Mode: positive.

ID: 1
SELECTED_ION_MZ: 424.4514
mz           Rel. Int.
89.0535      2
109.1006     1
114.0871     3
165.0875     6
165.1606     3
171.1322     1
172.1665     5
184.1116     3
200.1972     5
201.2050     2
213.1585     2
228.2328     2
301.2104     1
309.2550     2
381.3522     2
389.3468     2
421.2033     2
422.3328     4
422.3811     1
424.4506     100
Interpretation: Best ion formula, uncertain: C28H58NO+. This scan alone may not settle the call. Observed at 9.9 min.

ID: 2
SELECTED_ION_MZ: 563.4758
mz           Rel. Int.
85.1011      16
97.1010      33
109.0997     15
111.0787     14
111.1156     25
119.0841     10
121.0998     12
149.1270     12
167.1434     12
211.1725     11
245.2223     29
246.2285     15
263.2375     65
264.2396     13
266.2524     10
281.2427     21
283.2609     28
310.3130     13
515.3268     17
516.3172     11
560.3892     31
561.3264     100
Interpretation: By mass alone: 167.1434 C11H19O+, 111.1156 C8H15+, 97.1010 C7H13+, 85.1011 C6H13+. Observed at 10.4 min.

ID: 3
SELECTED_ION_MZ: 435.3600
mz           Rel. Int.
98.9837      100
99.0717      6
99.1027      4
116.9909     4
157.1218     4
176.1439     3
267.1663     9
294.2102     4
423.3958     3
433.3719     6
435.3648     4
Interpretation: Tentatively Tris(2-ethylhexyl)phosphate, CCCCC(CC)COP(=O)(OCC(CC)CCCC)OCC(CC)CCCC (C24H51O4P, [M+H]+). Likely class: Organic phosphoric acids and derivatives. (p = 0.67). Observed at 10.5 min.
Chance of each structure for C24H51O4P [M+H]+: Tris(2-ethylhexyl)phosphate, CCCCC(CC)COP(=O)(OCC(CC)CCCC)OCC(CC)CCCC: 67%; dodecyl dihexyl phosphate, CCCCCCCCCCCCOP(=O)(OCCCCCC)OCCCCCC: 5%; not listed: 28%
Fragment ions: 98.9837 H4O4P+

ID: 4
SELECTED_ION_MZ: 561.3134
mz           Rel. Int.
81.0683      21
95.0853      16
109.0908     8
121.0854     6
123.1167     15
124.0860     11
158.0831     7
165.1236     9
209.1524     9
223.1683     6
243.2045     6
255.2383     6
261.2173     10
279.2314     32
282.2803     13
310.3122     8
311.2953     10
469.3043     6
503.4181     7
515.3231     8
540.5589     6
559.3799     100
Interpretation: By mass alone: 123.1167 C9H15+, 121.0854 C5H13O3+, 95.0853 C7H11+. Observed at 9.8 min.

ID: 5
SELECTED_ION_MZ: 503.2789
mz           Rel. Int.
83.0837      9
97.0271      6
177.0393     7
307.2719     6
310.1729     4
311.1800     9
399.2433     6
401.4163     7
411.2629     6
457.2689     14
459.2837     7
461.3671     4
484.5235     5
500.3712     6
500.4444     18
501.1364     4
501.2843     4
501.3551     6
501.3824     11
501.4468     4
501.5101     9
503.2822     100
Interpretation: Precursor loses CH2O2 to 457.2689. By mass alone: 83.0837 C6H11+. Observed at 9.8 min.

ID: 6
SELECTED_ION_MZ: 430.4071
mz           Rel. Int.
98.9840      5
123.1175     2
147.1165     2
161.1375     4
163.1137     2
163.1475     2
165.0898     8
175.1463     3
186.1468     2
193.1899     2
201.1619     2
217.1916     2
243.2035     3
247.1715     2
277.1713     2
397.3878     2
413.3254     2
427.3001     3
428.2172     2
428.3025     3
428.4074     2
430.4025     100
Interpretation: Best ion formula, uncertain: C29H52NO+. This scan alone may not settle the call. Observed at 9.9 min.

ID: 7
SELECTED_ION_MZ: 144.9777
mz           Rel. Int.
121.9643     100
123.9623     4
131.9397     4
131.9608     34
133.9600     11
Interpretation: Reads as inorganic or metal-containing ion. This scan alone may not settle the call. (p = 0.71). Observed at 10.4 min.

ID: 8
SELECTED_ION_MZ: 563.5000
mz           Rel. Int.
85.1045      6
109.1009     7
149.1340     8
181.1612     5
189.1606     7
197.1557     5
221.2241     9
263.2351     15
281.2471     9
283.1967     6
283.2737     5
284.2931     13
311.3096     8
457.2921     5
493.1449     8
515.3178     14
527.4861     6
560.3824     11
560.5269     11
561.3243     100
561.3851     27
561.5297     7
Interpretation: The ion is C36H67O4+. This scan alone may not settle the call. Some main peaks are unassigned, so the spectrum may be mixed. Observed at 10.2 min.

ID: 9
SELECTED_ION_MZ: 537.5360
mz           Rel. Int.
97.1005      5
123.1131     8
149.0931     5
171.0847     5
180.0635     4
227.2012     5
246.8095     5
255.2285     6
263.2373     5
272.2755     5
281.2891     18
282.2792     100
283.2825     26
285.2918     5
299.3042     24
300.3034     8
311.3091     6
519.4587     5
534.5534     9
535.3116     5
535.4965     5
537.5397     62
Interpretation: By mass alone: 97.1005 C7H13+. Tentative formulas, best first: C34H69N2O2+ (39% of fragment height). Observed at 10.4 min.

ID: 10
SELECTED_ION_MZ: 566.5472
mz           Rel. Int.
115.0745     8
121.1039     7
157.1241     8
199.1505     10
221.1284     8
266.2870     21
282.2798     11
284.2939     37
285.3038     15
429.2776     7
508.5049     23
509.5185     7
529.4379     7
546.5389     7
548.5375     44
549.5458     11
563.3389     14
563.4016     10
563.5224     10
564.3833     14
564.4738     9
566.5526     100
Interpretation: Probably Cer 36:1;O2, C36H71NO3, as [M+H]+. Observed at 10.2 min.

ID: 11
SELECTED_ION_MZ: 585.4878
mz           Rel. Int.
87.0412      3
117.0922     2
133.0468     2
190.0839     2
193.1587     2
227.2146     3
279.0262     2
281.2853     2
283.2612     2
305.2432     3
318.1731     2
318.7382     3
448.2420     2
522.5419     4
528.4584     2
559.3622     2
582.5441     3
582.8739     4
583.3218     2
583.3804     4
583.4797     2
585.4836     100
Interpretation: Best ion formula, uncertain: C38H65O4+. This scan alone may not settle the call. Observed at 10.3 min.

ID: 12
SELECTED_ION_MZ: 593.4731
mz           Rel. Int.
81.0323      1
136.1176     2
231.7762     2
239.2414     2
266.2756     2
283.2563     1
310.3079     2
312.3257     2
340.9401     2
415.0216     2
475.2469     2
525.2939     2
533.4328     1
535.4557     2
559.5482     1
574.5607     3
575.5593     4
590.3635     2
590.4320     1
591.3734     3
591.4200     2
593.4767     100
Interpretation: Best ion formula, uncertain: C36H65O6+. This scan alone may not settle the call. Observed at 10.3 min.

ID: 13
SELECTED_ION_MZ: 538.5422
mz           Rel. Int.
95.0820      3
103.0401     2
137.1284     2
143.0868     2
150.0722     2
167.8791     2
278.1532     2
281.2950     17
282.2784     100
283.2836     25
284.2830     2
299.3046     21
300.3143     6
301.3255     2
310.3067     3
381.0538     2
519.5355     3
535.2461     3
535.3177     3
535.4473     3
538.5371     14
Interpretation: Best ion formula, uncertain: C34H69N2O2+. The selected precursor is its M+1 isotope peak. (p = 0.62). Observed at 10.5 min.

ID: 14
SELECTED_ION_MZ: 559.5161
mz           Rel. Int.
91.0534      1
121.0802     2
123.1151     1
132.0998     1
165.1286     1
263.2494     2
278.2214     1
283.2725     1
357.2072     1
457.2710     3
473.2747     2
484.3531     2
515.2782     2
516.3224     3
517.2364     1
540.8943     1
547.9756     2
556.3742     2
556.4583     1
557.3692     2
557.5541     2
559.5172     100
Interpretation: Best ion formula, uncertain: C34H68N2NaO2+. This ion alone may not settle the call. Observed at 10.4 min.

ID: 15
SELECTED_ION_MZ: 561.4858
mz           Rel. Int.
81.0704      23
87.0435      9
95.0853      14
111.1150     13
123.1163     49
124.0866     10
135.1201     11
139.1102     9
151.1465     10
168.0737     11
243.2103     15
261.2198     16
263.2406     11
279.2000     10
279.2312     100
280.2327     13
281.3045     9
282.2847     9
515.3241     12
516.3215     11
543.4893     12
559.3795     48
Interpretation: Best ion formula, uncertain: C36H65O4+. (p = 0.59). Observed at 9.8 min.
Chance of each structure for C36H64O4 [M+H]+: CCC=CCC=CCC=CCCCCCCCC(=O)OC(CCCCCCCCCCCCCCC)CC(=O)O: 18%; CCC=CCC=CCC=CCCCCCCCC(=O)OC(CCCCCCCCC)CCCCCCCC(=O)O: 6%; CCC=CCC=CCC=CCCCCCCCC(=O)OC(CCCCC)CCCCCCCCCCCC(=O)O: 4%; CCC=CCC=CCC=CCCCCCCCC(=O)OC(CCCCCCCCCCC)CCCCCC(=O)O: 4%; CCC=CCC=CCC=CCCCCCCCC(=O)OC(CCCCCCCCCCCCC)CCCC(=O)O: 4%; not listed: 64%
Fragment ions: 81.0704 C6H9+; 87.0435 C4H7O2+; 95.0853 C7H11+; 111.1150 C8H15+; 123.1163 C9H15+; 139.1102 C9H15O+; 151.1465 C11H19+; 243.2103 C18H27+; 261.2198 C18H29O+; 279.2312 C18H31O2+

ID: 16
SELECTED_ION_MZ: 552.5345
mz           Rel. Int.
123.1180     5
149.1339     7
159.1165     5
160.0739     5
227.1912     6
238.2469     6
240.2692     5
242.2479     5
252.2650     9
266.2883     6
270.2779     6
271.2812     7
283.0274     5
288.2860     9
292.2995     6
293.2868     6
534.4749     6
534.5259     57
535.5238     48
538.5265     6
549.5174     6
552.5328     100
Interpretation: Probably Cer 35:1;O2, C35H69NO3, as [M+H]+. (p = 0.75). Observed at 9.8 min.
Fragment ions: 159.1165 C12H15+; 240.2692 C16H34N+; 242.2479 C15H32NO+; 252.2650 C17H34N+; 270.2779 C17H36NO+; 288.2860 C17H38NO2+; 292.2995 C20H38N+; 534.5259 C35H68NO2+ (H2O lost); 552.5328 C35H70NO3+ (precursor)

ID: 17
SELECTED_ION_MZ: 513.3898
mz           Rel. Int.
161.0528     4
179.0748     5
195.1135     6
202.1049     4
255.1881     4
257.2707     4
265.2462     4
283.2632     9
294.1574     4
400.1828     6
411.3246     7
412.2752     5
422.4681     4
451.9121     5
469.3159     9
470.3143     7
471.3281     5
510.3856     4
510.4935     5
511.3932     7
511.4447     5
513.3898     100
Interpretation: Best ion formula, uncertain: C33H53O4+. This scan alone may not settle the call. Observed at 10.1 min.

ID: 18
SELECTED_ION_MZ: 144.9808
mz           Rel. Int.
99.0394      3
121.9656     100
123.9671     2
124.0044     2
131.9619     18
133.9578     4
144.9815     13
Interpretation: Reads as inorganic or metal-containing ion. (p = 0.80). Observed at 10.2 min.

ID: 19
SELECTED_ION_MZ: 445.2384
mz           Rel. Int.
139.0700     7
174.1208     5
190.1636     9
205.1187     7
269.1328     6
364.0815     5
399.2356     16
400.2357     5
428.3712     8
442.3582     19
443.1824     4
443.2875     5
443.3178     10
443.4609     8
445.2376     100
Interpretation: The ion is C27H30FN4O+. This scan alone may not settle the call. Observed at 10.5 min.

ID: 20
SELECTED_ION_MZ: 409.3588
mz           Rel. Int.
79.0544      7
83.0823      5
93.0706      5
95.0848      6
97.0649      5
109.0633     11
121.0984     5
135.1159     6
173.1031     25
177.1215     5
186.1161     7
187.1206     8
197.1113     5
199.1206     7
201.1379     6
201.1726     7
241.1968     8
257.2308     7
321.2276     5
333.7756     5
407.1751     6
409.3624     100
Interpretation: By mass alone: 93.0706 C7H9+, 79.0544 C6H7+. Observed at 9.8 min.

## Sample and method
Organism or sample type: Homo sapiens
MS platform: maXis impact HD
Preparation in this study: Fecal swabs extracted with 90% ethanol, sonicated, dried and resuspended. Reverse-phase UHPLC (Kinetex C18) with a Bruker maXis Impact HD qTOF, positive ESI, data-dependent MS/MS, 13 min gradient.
Extract: 90% ethanol-water
Material: stool (fecal swab)
Method: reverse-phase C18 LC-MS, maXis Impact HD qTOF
Data set: American Gut Phase 1 - Metabolomics
Tags: human, stool, fecal, metabolome
